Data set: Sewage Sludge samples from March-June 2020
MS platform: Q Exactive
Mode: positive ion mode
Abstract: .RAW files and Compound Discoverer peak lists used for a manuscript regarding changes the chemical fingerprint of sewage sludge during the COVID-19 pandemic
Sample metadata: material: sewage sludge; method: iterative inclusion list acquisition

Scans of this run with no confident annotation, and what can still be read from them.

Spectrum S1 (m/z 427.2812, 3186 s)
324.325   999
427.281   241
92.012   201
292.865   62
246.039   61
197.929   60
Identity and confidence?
Ion formula C25H40NaO4+; adduct and structure open. This ion alone may not settle the call. Some main peaks are unassigned, so the spectrum may be mixed.

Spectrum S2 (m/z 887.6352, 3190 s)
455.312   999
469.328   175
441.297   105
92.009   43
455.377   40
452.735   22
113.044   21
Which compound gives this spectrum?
Ion formula probably C54H88NaO8+.

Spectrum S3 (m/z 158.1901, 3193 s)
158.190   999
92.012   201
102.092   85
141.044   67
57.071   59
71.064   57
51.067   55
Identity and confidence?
Ion formula probably C10H24N+.
